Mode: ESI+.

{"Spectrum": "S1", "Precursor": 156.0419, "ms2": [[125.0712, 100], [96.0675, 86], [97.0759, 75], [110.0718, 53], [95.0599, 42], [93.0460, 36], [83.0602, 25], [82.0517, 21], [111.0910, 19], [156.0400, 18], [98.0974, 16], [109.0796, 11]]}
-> Unassigned. Eluted at 0.2 min.

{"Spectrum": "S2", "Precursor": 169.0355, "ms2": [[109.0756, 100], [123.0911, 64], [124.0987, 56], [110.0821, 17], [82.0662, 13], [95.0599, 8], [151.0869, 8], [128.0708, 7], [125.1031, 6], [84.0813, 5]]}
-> Unassigned. Eluted at 0.3 min.

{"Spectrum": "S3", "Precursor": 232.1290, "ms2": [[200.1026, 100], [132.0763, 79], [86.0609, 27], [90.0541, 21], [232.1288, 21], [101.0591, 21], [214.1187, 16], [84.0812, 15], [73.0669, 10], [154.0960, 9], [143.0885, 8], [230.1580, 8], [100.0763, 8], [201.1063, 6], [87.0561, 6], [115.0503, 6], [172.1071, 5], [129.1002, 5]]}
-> Likely formula C9H17N3O4 ([M+H]+, ion C9H18N3O4+). Likely class: Carboxylic acids and derivatives. Eluted at 0.4 min.
Annotated peaks: 84.0812 = C5H10N+; 86.0609 = C4H8NO+; 87.0561 = C3H7N2O+; 90.0541 = C3H8NO2+; 100.0763 = C5H10NO+; 101.0591 = C5H9O2+; 115.0503 = C4H7N2O2+; 132.0763 = C4H10N3O2+; 172.1071 = C7H14N3O2+; 200.1026 = C8H14N3O3+; 214.1187 = C9H16N3O3+; 232.1288 = C9H18N3O4+ precursor

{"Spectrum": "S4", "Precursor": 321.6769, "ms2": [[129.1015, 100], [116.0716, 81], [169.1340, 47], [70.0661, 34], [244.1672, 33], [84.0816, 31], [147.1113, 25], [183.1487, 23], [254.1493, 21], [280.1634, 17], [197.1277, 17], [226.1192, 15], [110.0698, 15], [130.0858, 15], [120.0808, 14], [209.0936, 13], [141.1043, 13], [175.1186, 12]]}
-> By mass alone: 120.0808 C8H10N+, 116.0716 C5H10NO2+, 84.0816 C5H10N+, 70.0661 C4H8N+. Eluted at 0.6 min.

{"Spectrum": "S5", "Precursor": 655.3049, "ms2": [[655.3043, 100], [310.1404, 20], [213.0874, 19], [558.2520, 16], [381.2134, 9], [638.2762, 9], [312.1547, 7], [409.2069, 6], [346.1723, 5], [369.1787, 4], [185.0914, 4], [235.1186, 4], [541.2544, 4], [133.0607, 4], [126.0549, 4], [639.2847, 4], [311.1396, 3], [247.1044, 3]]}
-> Mass differences fit NH3 to 638.2762. Formula candidates: C26H47N4O15+ (score 0.54, explains 100%). If C26H47N4O15+: fragments: 638.2762 C26H44N3O15+, 558.2520 C21H40N3O14+, 409.2069 C18H33O10+, 346.1723 C12H28NO10+, 312.1547 C14H22N3O5+, 311.1396 C18H19N2O3+, 310.1404 C14H20N3O5+, 247.1044 C8H15N4O5+, 213.0874 C9H13N2O4+, 185.0914 C8H13N2O3+, 133.0607 C4H9N2O3+, 126.0549 C6H8NO2+. Eluted at 0.7 min.

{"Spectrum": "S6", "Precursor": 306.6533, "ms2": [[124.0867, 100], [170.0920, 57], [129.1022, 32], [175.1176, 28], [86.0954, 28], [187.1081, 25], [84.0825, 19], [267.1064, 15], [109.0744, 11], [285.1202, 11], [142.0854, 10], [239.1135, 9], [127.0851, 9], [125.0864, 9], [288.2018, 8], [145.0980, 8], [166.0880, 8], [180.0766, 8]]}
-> Not annotated. Eluted at 1.0 min.

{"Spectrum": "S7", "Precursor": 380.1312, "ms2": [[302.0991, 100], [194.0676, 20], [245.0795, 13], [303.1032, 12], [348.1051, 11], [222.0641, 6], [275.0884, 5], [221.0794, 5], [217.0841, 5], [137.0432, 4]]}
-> Mass differences fit CH4O to 348.1051. Formula candidates: C13H22N3O10+ (score 0.25, explains 88%). Eluted at 1.2 min.

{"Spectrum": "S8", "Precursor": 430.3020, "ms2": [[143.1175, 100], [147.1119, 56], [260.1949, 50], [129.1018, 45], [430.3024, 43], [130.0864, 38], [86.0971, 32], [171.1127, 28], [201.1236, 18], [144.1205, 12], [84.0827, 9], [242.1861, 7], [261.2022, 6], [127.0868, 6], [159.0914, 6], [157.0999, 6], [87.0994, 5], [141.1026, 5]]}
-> By mass alone: 159.0914 C10H11N2+, 147.1119 C6H15N2O2+, 86.0971 C5H12N+. Eluted at 1.4 min.

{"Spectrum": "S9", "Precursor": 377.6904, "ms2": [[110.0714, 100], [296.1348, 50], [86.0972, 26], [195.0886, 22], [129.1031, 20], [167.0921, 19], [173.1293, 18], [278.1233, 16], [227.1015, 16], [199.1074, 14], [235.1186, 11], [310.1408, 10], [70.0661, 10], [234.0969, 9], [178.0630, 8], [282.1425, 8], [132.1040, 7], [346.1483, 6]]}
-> By mass alone: 129.1031 C6H13N2O+, 86.0972 C5H12N+, 70.0661 C4H8N+. Eluted at 1.5 min.

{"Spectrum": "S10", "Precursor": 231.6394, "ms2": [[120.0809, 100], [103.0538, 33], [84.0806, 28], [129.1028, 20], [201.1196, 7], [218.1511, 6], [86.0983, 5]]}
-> Unassigned. Eluted at 1.5 min.

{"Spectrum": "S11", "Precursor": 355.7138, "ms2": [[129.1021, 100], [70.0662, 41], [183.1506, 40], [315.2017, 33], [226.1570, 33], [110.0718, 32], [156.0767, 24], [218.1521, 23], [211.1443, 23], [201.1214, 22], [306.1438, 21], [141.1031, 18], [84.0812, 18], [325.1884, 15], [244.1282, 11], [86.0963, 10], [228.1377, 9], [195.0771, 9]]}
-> By mass alone: 141.1031 C7H13N2O+, 86.0963 C5H12N+, 84.0812 C5H10N+, 70.0662 C4H8N+. Eluted at 1.6 min.

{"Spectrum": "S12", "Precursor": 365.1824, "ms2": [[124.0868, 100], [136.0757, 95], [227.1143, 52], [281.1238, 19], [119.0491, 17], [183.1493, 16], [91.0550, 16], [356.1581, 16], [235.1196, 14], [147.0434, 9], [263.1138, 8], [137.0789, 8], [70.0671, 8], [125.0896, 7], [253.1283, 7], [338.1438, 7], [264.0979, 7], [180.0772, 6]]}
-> By mass alone: 91.0550 C7H7+. Formula candidates: C17H25N4O5+ (score 0.08, explains 85%). Eluted at 2.1 min.

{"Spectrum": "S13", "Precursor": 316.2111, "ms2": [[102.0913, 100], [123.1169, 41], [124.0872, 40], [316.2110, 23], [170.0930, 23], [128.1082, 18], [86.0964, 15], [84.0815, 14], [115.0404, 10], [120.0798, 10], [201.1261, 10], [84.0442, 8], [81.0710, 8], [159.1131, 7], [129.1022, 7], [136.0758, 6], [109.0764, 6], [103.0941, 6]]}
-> Ion formula probably C16H30NO5+. This scan alone may not settle the call. Eluted at 2.5 min.
Annotated peaks: 81.0710 = C6H9+; 84.0442 = C4H6NO+; 84.0815 = C5H10N+; 86.0964 = C5H12N+; 102.0913 = C5H12NO+; 123.1169 = C9H15+; 128.1082 = C7H14NO+; 136.0758 = C8H10NO+; 316.2110 = C16H30NO5+ precursor

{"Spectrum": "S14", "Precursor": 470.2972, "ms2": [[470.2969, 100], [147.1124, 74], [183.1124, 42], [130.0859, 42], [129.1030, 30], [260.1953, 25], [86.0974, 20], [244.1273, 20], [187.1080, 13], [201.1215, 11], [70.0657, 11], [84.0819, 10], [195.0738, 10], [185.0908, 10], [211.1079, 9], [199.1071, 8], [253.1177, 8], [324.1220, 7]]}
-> Ion formula probably C22H40N5O6+. Eluted at 2.8 min.
Annotated peaks: 70.0657 = C4H8N+; 84.0819 = C5H10N+; 86.0974 = C5H12N+; 129.1030 = C6H13N2O+; 130.0859 = C6H12NO2+; 147.1124 = C6H15N2O2+; 183.1124 = C9H15N2O2+; 185.0908 = C6H11N5O2+•; 187.1080 = C8H15N2O3+; 199.1071 = C9H15N2O3+; 211.1079 = C10H15N2O3+; 253.1177 = C12H17N2O4+; 470.2969 = C22H40N5O6+ precursor

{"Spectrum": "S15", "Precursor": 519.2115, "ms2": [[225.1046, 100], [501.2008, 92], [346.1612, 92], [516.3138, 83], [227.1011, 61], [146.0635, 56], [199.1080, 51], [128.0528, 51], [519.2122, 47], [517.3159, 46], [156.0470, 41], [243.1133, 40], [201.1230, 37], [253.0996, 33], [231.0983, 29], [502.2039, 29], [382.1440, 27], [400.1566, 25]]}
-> Mass differences fit H2O to 501.2008. Eluted at 2.8 min.

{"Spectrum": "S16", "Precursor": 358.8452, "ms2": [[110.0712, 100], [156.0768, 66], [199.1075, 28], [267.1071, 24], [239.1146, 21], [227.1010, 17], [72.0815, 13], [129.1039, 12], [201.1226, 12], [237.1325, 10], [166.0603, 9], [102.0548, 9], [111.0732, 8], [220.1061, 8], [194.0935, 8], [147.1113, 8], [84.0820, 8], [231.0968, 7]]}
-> By mass alone: 102.0548 C4H8NO2+, 72.0815 C4H10N+. Eluted at 2.9 min.

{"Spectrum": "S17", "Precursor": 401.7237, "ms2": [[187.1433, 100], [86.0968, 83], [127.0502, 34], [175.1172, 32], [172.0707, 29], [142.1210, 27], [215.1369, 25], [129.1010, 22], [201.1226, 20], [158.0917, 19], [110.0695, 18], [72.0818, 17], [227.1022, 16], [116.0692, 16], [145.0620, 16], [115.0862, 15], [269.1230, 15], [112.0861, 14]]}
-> By mass alone: 172.0707 C6H10N3O3+, 127.0502 C5H7N2O2+, 115.0862 C5H11N2O+, 86.0968 C5H12N+, 72.0818 C4H10N+. Eluted at 2.9 min.

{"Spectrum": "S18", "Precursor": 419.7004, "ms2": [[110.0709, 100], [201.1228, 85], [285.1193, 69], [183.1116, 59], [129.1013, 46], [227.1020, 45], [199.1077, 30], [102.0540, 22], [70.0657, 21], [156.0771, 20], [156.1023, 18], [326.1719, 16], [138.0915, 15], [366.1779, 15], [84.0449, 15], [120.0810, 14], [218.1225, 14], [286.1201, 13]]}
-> By mass alone: 120.0810 C8H10N+, 110.0709 C5H8N3+, 84.0449 C4H6NO+, 70.0657 C4H8N+. Eluted at 2.9 min.

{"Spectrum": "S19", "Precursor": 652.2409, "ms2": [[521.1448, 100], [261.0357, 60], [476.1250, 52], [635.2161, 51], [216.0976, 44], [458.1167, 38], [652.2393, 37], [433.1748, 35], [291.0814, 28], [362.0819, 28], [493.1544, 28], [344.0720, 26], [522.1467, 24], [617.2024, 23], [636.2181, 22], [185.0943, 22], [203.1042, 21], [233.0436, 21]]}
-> Mass differences fit NH3 to 635.2161, H2O + NH3 to 617.2024. Eluted at 3.0 min.

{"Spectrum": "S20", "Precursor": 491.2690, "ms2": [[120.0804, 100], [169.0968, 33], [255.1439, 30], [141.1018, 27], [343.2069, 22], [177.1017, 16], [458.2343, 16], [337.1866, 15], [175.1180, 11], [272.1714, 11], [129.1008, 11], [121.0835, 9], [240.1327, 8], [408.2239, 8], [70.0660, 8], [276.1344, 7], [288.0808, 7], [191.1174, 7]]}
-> By mass alone: 120.0804 C8H10N+, 70.0660 C4H8N+. Eluted at 3.0 min.

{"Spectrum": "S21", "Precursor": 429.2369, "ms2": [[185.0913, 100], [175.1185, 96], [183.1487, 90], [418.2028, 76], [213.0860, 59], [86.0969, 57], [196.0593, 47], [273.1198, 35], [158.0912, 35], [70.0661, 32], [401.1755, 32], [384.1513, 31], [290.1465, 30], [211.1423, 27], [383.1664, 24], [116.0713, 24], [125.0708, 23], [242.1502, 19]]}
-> By mass alone: 116.0713 C5H10NO2+, 86.0969 C5H12N+, 70.0661 C4H8N+. Eluted at 3.0 min.

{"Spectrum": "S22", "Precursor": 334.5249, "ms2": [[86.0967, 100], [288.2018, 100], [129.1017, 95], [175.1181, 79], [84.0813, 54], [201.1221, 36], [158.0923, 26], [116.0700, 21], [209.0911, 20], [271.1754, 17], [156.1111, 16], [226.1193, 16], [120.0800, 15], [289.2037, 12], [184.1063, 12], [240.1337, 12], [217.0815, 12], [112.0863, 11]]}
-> By mass alone: 116.0700 C5H10NO2+, 112.0863 C5H10N3+, 86.0967 C5H12N+, 84.0813 C5H10N+. Eluted at 3.0 min.

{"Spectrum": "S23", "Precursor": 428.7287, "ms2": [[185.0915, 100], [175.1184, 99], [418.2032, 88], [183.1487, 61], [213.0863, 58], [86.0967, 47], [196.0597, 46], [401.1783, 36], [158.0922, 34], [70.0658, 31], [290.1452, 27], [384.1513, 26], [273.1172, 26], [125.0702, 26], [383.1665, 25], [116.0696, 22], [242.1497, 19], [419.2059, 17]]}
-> By mass alone: 158.0922 C6H12N3O2+, 116.0696 C5H10NO2+, 86.0967 C5H12N+, 70.0658 C4H8N+. Eluted at 3.0 min.

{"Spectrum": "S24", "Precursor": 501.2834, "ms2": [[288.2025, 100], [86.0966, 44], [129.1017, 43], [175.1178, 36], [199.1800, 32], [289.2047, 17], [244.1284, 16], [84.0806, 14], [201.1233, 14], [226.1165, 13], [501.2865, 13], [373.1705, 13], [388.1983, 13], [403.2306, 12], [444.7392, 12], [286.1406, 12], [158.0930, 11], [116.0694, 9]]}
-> By mass alone: 86.0966 C5H12N+, 84.0806 C5H10N+. Eluted at 3.0 min.

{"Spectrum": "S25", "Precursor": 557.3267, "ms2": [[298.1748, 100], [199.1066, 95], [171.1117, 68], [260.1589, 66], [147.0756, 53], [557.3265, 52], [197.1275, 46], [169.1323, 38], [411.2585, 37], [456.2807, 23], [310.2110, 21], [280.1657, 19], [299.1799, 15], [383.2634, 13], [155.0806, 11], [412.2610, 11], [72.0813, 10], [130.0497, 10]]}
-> By mass alone: 147.0756 C5H11N2O3+, 130.0497 C5H8NO3+, 72.0813 C4H10N+. Eluted at 3.0 min.

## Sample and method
Source given for the study: food metagenome
Acquired on: maXis
Sample metadata: strain: conventional ground beef; material: ground meat; method: C18 RP-UHPLC, positive ESI, maXis Impact; extract: ethanol-water (19:1)
Title: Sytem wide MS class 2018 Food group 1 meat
